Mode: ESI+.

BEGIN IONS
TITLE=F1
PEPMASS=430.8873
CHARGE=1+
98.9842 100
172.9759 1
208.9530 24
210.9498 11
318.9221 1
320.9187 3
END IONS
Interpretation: Reads as inorganic or metal-containing ion. RT = 4 s

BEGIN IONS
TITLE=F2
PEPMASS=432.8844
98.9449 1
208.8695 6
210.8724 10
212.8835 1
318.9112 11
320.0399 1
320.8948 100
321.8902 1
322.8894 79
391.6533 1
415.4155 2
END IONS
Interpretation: Reads as inorganic or metal-containing ion. This scan alone may not settle the call. RT = 6 s

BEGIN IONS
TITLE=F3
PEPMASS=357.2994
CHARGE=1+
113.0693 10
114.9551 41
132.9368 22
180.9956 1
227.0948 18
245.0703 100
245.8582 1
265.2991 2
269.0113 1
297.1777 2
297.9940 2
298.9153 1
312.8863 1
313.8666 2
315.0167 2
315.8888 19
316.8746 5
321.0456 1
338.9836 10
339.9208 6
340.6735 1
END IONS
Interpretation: Composition C21H41O4+; not identified further. This scan alone may not settle the call. Some main peaks are unassigned, so the spectrum may be mixed. RT = 7 s

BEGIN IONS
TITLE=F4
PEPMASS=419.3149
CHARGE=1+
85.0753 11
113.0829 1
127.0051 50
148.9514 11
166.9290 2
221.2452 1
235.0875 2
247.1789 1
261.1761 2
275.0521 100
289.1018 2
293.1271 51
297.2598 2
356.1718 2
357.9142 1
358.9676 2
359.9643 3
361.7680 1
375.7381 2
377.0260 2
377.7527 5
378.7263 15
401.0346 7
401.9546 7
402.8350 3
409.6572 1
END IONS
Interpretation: Tentative composition C26H43O4+. This scan alone may not settle the call. Some main peaks are unassigned, so the spectrum may be mixed. RT = 11 s

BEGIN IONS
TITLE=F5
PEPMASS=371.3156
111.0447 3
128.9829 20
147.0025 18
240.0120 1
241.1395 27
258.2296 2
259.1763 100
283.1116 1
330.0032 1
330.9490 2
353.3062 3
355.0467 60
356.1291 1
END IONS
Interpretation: Tentative composition C22H43O4+. Some main peaks are unassigned, so the spectrum may be mixed. RT = 13 s

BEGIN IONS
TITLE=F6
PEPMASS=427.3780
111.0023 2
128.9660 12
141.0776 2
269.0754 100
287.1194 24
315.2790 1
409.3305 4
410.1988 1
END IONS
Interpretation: Composition C26H51O4+; not identified further. This scan alone may not settle the call. Some main peaks are unassigned, so the spectrum may be mixed. RT = 15 s

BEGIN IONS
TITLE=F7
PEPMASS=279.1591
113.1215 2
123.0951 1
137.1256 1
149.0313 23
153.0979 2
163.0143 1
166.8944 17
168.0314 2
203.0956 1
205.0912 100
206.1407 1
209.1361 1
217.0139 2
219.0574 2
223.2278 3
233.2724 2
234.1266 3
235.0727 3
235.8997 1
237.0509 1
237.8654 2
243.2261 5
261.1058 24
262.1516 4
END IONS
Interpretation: Composition C16H23O4+; not identified further. This scan alone may not settle the call. Some main peaks are unassigned, so the spectrum may be mixed. RT = 17 s

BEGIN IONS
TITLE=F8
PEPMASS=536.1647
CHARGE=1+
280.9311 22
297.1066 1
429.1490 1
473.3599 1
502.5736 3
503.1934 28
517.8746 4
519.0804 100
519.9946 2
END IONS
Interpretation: Reads as siloxane background ion. This scan alone may not settle the call. RT = 18 s

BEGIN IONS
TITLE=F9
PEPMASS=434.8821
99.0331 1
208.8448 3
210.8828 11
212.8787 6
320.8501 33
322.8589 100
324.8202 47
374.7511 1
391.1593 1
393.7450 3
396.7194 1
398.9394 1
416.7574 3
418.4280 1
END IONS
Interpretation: Reads as inorganic or metal-containing ion. RT = 25 s

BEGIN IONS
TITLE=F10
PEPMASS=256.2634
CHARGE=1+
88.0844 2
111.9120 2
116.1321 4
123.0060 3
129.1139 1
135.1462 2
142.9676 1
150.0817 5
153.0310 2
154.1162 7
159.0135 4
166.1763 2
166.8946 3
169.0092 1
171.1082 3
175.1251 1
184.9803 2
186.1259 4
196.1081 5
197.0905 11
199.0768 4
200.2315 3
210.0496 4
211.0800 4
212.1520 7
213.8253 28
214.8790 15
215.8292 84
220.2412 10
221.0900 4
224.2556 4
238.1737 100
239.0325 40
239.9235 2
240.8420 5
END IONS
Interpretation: Tentative composition C16H34NO+. Some main peaks are unassigned, so the spectrum may be mixed. RT = 26 s

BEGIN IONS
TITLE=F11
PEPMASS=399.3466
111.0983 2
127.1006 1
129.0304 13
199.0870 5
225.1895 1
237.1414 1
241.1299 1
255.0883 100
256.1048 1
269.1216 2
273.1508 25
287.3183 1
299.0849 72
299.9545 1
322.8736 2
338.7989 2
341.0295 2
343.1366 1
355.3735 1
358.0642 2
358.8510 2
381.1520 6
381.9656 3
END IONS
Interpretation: Composition C24H47O4+; not identified further. This scan alone may not settle the call. Some main peaks are unassigned, so the spectrum may be mixed. RT = 28 s

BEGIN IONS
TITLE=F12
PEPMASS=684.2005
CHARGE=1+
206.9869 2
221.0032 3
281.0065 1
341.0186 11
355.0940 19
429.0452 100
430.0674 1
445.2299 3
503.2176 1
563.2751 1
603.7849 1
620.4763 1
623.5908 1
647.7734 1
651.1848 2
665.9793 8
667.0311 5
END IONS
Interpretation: Reads as siloxane background ion. This scan alone may not settle the call. RT = 31 s

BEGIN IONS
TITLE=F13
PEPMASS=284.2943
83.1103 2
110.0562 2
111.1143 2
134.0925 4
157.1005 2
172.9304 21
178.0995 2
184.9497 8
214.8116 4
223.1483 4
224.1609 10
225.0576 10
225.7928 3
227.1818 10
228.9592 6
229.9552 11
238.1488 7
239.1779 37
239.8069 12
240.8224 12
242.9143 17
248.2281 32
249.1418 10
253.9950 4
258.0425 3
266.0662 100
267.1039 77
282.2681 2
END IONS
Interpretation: Tentative composition C18H38NO+. Some main peaks are unassigned, so the spectrum may be mixed. RT = 33 s

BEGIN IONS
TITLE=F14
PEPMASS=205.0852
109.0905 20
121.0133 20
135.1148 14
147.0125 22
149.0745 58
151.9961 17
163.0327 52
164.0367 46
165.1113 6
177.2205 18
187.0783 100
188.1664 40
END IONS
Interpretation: Tentative composition C12H13O3+. This scan alone may not settle the call. Some main peaks are unassigned, so the spectrum may be mixed. RT = 40 s

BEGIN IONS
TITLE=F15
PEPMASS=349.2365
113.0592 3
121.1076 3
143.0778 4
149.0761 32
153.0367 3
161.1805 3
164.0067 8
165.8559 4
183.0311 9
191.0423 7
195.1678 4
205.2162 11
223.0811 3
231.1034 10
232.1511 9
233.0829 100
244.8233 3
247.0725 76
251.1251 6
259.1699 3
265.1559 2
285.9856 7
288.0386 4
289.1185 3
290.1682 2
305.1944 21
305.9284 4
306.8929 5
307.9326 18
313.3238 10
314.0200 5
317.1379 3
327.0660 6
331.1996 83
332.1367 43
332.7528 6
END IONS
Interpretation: Tentative composition C21H33O4+. This scan alone may not settle the call. Some main peaks are unassigned, so the spectrum may be mixed. RT = 44 s

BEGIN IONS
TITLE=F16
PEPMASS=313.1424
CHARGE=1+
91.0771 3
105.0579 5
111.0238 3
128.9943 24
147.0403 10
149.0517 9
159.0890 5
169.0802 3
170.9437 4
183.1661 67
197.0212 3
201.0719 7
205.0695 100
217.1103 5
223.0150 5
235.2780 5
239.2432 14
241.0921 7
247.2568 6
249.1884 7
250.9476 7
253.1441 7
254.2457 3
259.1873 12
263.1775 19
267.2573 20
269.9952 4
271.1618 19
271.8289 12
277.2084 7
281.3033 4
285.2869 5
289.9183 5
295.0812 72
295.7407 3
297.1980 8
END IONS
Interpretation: Tentative composition C19H21O4+. This scan alone may not settle the call. Some main peaks are unassigned, so the spectrum may be mixed. RT = 49 s

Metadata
Organism: Homo sapiens
Acquired on: LTQ Orbitrap Velos
Preparation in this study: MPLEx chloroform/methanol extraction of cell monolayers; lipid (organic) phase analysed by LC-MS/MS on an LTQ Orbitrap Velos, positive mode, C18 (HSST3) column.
Run details: treatment: mock infection; extract: MPLEx chloroform/methanol, organic phase (lipids); strain: Calu-3; time: 24 h; method: lipidomics LC-MS/MS, positive mode, C18 column, LTQ Orbitrap Velos; material: cultured lung cells, lipid extract
Dataset: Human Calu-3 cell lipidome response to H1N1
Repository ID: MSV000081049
